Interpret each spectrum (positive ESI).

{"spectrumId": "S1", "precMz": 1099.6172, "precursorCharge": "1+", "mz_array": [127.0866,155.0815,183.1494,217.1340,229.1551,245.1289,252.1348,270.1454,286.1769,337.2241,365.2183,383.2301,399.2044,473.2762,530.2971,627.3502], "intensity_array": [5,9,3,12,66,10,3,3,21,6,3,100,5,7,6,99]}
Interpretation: Small ions: 155.0815 C7H11N2O2+, 127.0866 C6H11N2O+. No formula scored well. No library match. Retention 4.7 min.

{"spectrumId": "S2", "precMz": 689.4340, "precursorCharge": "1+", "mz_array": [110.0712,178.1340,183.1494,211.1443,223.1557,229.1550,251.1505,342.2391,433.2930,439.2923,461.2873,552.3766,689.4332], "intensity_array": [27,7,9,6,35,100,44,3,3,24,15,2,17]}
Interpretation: Tentatively CC(C)CC(NC(=O)C1CCCN1C(=O)C(CC(C)C)NC(=O)C1CCCN1C(=O)C(CC(C)C)NC(=O)C(N)Cc1cnc[nH]1)C(=O)O or a related isomer (C34H56N8O7, [M+H]+). Retention 4.7 min.
Peak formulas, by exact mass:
  689.4332 C34H57N8O7+ precursor
  461.2873 C23H37N6O4+
  251.1505 C12H19N4O2+
  229.1550 C11H21N2O3+
  223.1557 C11H19N4O+
  211.1443 C11H19N2O2+
  183.1494 C10H19N2O+
  178.1340 C10H16N3+
  110.0712 C5H8N3+
Possible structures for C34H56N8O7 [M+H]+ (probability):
  0.31 CC(C)CC(NC(=O)C1CCCN1C(=O)C(CC(C)C)NC(=O)C1CCCN1C(=O)C(CC(C)C)NC(=O)C(N)Cc1cnc[nH]1)C(=O)O
  0.04 CC(C)CC(N)C(=O)NC(Cc1cnc[nH]1)C(=O)NC(CC(C)C)C(=O)N1CCCC1C(=O)NC(CC(C)C)C(=O)N1CCCC1C(=O)O
  0.65 not listed

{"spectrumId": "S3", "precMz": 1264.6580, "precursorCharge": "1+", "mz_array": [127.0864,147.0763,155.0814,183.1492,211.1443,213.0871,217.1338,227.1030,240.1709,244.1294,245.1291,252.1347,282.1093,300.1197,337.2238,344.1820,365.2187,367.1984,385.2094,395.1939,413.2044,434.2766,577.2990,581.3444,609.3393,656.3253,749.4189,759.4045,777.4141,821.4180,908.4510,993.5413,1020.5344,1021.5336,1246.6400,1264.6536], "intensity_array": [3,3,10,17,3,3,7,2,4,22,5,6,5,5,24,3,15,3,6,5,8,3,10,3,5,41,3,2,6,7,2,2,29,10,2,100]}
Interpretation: Small ions: 155.0814 C7H11N2O2+, 147.0763 C5H11N2O3+, 127.0864 C6H11N2O+. No formula scored well. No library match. Retention 4.7 min.

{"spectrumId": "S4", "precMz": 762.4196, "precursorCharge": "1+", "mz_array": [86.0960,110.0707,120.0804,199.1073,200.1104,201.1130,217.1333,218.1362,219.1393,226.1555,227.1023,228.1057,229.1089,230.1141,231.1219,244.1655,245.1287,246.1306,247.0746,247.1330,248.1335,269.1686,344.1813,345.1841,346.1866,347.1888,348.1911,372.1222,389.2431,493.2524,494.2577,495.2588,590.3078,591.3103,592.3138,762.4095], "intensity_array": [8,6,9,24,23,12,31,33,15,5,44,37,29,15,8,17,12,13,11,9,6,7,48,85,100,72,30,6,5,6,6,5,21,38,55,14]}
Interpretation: Small ions: 120.0804 C8H10N+, 110.0707 C5H8N3+, 86.0960 C5H12N+. No formula scored well. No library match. Retention 4.7 min.

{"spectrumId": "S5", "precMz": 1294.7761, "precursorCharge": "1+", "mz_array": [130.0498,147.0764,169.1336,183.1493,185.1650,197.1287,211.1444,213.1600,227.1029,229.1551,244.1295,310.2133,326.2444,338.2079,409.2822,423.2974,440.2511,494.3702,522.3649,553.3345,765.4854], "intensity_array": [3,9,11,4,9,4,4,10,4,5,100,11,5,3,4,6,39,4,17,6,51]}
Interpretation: Small ions: 169.1336 C9H17N2O+, 147.0764 C5H11N2O3+. No formula scored well. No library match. Retention 4.8 min.

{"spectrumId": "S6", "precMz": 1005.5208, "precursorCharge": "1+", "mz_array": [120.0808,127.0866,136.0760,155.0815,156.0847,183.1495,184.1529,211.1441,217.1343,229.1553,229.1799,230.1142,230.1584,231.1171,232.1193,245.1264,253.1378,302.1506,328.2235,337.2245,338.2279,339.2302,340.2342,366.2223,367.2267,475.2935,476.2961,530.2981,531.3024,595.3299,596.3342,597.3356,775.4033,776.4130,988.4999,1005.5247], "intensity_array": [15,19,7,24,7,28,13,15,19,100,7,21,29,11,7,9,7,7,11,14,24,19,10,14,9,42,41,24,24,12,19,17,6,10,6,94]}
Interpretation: Tentative composition C53H69N10O10+. Retention 4.8 min.
Peak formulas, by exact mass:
  1005.5247 C53H69N10O10+ precursor
  367.2267 C24H31O3+
  338.2279 C14H32N3O6+
  302.1506 C16H20N3O3+
  245.1264 C10H13N8+
  231.1171 C18H15+
  229.1799 C13H25O3+
  229.1553 C11H21N2O3+
  217.1343 C13H17N2O+
  211.1441 C11H19N2O2+
  183.1495 C10H19N2O+
  155.0815 C7H11N2O2+
  136.0760 C8H10NO+
  127.0866 C6H11N2O+
  120.0808 C8H10N+

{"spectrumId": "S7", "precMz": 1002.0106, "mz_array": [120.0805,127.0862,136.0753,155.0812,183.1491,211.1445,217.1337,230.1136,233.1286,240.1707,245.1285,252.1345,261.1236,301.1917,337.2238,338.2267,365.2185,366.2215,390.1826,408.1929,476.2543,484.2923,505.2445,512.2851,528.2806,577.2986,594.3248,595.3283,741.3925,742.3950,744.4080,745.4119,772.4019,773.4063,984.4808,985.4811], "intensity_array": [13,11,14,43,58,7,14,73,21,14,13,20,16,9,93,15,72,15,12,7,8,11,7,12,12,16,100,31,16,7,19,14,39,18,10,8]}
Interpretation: Small ions: 155.0812 C7H11N2O2+, 120.0805 C8H10N+. No formula scored well. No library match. Retention 4.7 min.

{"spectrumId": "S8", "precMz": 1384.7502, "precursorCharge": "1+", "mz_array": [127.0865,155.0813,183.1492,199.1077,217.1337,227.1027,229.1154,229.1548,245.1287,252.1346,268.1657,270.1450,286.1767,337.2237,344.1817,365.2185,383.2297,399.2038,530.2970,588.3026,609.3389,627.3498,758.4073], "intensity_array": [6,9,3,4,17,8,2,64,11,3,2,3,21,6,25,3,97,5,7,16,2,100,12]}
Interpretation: Small ions: 155.0813 C7H11N2O2+, 127.0865 C6H11N2O+. No formula scored well. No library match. Retention 4.7 min.

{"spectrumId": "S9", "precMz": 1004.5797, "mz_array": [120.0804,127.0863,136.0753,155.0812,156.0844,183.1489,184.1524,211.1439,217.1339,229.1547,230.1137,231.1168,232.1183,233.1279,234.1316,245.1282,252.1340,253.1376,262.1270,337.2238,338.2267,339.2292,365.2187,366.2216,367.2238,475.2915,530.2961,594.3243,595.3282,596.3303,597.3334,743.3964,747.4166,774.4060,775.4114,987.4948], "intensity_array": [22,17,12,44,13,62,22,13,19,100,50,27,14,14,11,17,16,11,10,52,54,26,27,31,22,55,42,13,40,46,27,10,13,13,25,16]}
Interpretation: Small ions: 127.0863 C6H11N2O+, 120.0804 C8H10N+. Commonly read as 120.0804 (phenylalanine immonium), though other structures fit. No formula scored well. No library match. Retention 4.8 min.

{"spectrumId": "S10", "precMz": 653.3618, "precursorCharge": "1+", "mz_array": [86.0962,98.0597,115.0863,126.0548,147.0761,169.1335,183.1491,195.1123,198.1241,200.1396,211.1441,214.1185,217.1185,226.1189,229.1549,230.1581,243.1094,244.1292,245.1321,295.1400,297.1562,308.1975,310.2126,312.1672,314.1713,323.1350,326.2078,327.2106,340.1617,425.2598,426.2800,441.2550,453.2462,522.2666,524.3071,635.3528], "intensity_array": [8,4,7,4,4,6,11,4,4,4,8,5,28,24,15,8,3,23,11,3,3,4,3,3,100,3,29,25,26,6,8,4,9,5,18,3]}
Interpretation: Ion C29H49N8O9+, likely [M+H]+ of C29H48N8O9; structure open. A better scan would help confirm this. Retention 4.7 min.
Peak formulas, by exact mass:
  524.3071 C25H42N5O7+
  522.2666 C23H36N7O7+
  453.2462 C20H33N6O6+
  426.2800 C18H40N3O8+
  425.2598 C17H37N4O8+
  340.1617 C14H22N5O5+
  244.1292 C10H18N3O4+
  229.1549 C11H21N2O3+
  226.1189 C10H16N3O3+
  217.1185 C9H17N2O4+
  214.1185 C9H16N3O3+
  211.1441 C11H19N2O2+
  183.1491 C10H19N2O+
  169.1335 C9H17N2O+
  147.0761 C5H11N2O3+
  115.0863 C5H11N2O+
  86.0962 C5H12N+

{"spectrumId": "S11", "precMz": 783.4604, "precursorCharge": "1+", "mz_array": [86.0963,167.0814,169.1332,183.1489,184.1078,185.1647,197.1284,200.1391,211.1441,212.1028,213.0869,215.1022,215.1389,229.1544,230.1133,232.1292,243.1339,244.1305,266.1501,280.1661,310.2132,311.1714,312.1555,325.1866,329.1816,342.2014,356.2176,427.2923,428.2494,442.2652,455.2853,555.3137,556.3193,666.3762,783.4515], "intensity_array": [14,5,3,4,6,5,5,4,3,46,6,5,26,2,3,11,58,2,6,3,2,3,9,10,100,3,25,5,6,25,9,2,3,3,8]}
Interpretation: Small ions: 167.0814 C8H11N2O2+, 86.0963 C5H12N+. No formula scored well. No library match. Retention 4.7 min.

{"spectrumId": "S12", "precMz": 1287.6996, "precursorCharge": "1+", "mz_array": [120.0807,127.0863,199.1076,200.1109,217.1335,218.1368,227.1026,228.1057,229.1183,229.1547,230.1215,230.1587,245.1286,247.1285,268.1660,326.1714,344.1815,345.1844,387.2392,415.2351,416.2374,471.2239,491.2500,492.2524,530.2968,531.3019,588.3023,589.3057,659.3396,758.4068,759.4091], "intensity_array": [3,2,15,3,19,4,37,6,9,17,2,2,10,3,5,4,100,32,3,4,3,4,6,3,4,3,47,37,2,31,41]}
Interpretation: Tentative composition C56H104N12NaO16S2+. This ion alone may not settle the call. Retention 4.8 min.
Peak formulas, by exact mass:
  229.1547 C11H21N2O3+
  217.1335 C13H17N2O+

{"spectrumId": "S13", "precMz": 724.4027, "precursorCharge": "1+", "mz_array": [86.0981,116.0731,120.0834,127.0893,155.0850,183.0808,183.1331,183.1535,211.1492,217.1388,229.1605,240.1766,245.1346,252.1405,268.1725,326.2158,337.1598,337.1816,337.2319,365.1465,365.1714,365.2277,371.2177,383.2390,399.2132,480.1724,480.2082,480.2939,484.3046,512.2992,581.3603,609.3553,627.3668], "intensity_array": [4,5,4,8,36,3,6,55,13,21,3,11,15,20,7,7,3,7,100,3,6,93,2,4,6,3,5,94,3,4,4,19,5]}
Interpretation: Ion C37H54N7O8+, likely [M+H]+ of C37H53N7O8; structure open. A better scan would help confirm this. Retention 4.8 min.
Peak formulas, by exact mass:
  627.3668 C36H47N6O4+ loss of CH7NO4
  480.2082 C21H30N5O8+
  337.1816 C11H25N6O6+
  268.1725 C7H22N7O4+
  155.0850 C12H11+
Possible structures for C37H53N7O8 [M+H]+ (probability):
  0.11 CCC(C)C(NC(=O)C1CCCN1C(=O)CNC(=O)C1CCCN1C(=O)C(Cc1ccccc1)NC(=O)C1CCCN1)C(=O)N1CCCC1C(=O)O (in silico)
  0.89 not listed

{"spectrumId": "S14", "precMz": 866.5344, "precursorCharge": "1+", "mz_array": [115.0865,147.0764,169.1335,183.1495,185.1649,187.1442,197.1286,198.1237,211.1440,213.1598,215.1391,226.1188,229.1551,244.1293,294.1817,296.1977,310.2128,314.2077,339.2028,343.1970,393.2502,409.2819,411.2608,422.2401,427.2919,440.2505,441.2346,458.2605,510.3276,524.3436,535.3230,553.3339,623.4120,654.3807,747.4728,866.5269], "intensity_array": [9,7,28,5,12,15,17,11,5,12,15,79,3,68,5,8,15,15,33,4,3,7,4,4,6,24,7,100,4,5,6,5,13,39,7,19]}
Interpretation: Small ions: 169.1335 C9H17N2O+, 147.0764 C5H11N2O3+, 115.0865 C5H11N2O+. No formula scored well. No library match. Retention 4.8 min.

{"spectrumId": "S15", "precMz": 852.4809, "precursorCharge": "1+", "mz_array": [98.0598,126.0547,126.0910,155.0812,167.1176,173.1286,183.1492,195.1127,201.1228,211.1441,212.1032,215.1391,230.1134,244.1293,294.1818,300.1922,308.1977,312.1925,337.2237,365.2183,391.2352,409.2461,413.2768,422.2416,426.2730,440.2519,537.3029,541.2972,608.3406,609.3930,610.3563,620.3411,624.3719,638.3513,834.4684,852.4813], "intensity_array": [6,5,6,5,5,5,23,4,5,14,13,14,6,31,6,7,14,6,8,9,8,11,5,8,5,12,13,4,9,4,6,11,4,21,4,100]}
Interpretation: Tentative composition C39H66N9O12+. Retention 4.7 min.
Peak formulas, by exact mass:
  852.4813 C39H66N9O12+ precursor
  834.4684 C39H64N9O11+ loss of H2O
  426.2730 C21H32N9O+
  422.2416 C21H28N9O+
  337.2237 C17H29N4O3+
  308.1977 C16H26N3O3+
  294.1818 C15H24N3O3+
  244.1293 C10H18N3O4+
  230.1134 C9H16N3O4+
  215.1391 C10H19N2O3+
  212.1032 C9H14N3O3+
  211.1441 C11H19N2O2+
  201.1228 C9H17N2O3+
  195.1127 C10H15N2O2+
  183.1492 C10H19N2O+
  173.1286 C8H17N2O2+
  167.1176 C9H15N2O+
  155.0812 C7H11N2O2+
  126.0910 C7H12NO+
  126.0547 C6H8NO2+
  98.0598 C5H8NO+

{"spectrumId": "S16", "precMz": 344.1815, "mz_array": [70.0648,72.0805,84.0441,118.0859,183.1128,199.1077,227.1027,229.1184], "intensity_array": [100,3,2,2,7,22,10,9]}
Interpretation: Tentatively Pro-Glu-Val, CC(C)C(NC(=O)C(CCC(=O)O)NC(=O)C1CCCN1)C(=O)O or a related isomer (C15H25N3O6, [M+H]+). Likely class: Carboxylic acids and derivatives. Retention 4.7 min.
Peak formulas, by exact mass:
  229.1184 C10H17N2O4+
  227.1027 C10H15N2O4+
  199.1077 C9H15N2O3+
  183.1128 C9H15N2O2+
  70.0648 C4H8N+
Possible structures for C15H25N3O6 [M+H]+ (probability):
  0.45 Pro-Glu-Val, CC(C)C(NC(=O)C(CCC(=O)O)NC(=O)C1CCCN1)C(=O)O
  0.55 not listed

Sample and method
Source: Escherichia coli
Acquired on: Orbitrap ID-X
Study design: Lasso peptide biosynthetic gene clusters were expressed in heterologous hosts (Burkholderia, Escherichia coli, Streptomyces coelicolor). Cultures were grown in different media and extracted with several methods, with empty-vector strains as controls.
Sample metadata: medium: LB; method: Orbitrap ID-X LC-MS/MS; extract: XAD resin
Project: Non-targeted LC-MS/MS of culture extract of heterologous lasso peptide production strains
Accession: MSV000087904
